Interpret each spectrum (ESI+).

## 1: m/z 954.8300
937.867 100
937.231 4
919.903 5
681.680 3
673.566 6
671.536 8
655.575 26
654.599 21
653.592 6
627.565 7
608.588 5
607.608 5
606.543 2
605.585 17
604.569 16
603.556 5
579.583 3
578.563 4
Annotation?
Tentative composition C61H110NO6+. What was isolated is the M+2 isotope of that ion. RT = 4104 s

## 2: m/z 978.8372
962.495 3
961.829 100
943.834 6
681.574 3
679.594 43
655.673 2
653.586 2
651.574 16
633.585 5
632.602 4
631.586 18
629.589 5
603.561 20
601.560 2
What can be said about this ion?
Tentative composition C63H112NO6+. This scan alone may not settle the call. RT = 4108 s

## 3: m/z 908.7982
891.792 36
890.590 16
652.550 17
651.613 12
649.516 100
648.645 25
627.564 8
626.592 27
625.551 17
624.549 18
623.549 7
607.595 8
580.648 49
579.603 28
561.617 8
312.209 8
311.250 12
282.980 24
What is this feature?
Main product ions: 624.549 C38H74NO5+, 579.603 C39H79O2+. Tentative composition C59H106NO5+. RT = 4109 s

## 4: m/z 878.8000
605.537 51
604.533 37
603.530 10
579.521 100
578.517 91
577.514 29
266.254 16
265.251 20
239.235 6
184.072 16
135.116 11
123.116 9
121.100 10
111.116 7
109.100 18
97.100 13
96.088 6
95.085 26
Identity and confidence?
Tentative composition C55H106NO6+. What was isolated is the M+2 isotope of that ion. RT = 4122 s

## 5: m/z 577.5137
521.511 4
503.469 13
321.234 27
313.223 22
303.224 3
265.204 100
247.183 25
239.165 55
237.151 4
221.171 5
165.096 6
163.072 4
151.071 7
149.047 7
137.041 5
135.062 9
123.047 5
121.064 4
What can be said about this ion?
The ion is C37H69O4+. This scan alone may not settle the call. RT = 4133 s

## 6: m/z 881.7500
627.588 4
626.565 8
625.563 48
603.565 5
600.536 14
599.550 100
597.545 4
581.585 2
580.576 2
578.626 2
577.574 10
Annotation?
The ion is C55H102NaO6+. This scan alone may not settle the call. RT = 4142 s

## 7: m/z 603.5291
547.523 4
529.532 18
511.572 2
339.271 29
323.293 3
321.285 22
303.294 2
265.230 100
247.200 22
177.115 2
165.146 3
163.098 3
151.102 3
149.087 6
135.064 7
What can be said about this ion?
The ion is C39H71O4+. This scan alone may not settle the call. RT = 4143 s

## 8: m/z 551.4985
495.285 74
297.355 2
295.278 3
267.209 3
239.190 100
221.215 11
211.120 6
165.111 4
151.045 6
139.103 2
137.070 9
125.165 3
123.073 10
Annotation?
The ion is C35H67O4+. This scan alone may not settle the call. RT = 4147 s

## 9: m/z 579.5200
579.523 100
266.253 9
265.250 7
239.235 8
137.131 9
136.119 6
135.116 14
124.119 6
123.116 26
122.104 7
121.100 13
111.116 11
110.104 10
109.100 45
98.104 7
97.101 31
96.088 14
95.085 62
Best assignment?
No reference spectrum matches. Formula candidates: C39H67N2O+ (68% of fragment height). By mass alone: 109.100 C8H13+, 97.101 C7H13+, 95.085 C7H11+. RT = 4148 s

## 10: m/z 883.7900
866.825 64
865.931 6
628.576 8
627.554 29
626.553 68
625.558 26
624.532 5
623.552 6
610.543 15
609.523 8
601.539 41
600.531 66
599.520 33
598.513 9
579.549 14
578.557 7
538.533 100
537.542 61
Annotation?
Tentative composition C57H104NO5+. What was isolated is the M+1 isotope of that ion. Estimated probability 0.69. RT = 4151 s

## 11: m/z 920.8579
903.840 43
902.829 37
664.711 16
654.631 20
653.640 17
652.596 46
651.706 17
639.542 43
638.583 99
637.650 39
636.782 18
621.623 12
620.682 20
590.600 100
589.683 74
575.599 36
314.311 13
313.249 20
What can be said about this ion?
Peaks explained: 653.640 C42H85O4+, 313.249 C22H33O+. Tentative composition C58H114NO6+. RT = 4157 s

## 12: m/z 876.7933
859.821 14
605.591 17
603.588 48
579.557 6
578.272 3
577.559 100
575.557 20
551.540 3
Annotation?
Tentative composition C55H106NO6+. RT = 4159 s

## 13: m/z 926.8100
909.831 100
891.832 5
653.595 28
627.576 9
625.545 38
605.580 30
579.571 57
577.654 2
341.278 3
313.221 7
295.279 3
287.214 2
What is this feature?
Tentative composition C59H108NO6+. RT = 4160 s

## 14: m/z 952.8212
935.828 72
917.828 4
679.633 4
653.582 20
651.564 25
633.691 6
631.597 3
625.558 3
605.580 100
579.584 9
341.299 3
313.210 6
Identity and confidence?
Tentative composition C61H110NO6+. This scan alone may not settle the call. Estimated probability 0.65. RT = 4161 s

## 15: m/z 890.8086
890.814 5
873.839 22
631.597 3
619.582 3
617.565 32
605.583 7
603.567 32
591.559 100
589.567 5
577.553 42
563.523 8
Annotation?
Main product ions: 617.565 C37H77O6+, 605.583 C40H77O3+, 603.567 C40H75O3+, 577.553 C38H73O3+. Tentative composition C56H108NO6+. RT = 4165 s

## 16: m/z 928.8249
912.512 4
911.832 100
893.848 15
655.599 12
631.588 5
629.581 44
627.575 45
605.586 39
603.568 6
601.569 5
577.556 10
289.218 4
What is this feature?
Assigned ions: 655.599 C44H79O3+, 629.581 C42H77O3+, 603.568 C40H75O3+. Tentative composition C59H110NO6+. Estimated probability 0.76. RT = 4167 s

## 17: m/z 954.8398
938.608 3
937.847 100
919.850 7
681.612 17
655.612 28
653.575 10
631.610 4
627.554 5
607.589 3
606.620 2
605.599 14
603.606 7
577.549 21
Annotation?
The ion is C61H112NO6+. This scan alone may not settle the call. RT = 4170 s

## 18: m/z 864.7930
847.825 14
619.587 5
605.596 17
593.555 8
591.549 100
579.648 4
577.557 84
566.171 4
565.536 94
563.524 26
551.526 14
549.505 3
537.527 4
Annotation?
Tentative composition C54H106NO6+. This scan alone may not settle the call. RT = 4176 s

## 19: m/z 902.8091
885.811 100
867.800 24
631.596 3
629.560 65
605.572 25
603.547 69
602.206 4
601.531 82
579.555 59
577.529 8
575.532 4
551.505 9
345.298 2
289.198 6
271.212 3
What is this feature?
Tentative composition C57H108NO6+. RT = 4181 s

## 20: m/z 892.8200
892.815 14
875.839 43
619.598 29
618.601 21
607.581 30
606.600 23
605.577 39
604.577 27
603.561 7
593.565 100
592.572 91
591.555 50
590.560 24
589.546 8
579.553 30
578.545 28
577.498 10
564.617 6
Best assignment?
The ion is C56H110NO6+. Likely class: Glycerolipids. This scan alone may not settle the call. Estimated probability 0.97. RT = 4183 s

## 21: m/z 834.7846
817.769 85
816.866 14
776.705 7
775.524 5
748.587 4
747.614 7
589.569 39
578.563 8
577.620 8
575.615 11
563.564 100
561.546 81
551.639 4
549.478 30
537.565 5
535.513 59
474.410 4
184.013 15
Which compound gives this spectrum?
Tentative composition C53H104NO5+. RT = 4184 s

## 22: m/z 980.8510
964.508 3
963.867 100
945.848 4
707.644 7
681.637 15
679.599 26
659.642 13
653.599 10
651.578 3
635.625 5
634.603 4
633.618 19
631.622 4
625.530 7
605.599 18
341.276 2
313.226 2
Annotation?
Tentative composition C63H114NO6+. This scan alone may not settle the call. RT = 4194 s

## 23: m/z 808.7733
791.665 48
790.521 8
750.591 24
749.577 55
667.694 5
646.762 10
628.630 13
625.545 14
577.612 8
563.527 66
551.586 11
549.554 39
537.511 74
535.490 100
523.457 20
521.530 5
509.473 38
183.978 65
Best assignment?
Tentative composition C51H102NO5+. This scan alone may not settle the call. RT = 4203 s

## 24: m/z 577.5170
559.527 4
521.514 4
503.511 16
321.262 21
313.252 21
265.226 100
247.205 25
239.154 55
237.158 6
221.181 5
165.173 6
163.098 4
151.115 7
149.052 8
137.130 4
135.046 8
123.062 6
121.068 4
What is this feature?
The ion is C37H69O4+. This scan alone may not settle the call. RT = 4206 s

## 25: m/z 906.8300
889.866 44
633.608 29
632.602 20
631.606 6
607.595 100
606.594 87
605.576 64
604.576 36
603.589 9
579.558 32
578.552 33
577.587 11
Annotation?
Tentative composition C57H110NO6+. What was isolated is the M+2 isotope of that ion. RT = 4209 s

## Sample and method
Species: Homo sapiens
Mass spectrometer: LTQ Orbitrap Velos
Preparation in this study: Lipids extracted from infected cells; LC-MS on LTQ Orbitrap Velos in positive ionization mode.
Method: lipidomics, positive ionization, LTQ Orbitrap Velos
Treatment: icSARS-CoV delta ORF6 mutant infection
Time: 12 h post-infection
Strain: 2B4
Material: cells
Dose: MOI 5
Title: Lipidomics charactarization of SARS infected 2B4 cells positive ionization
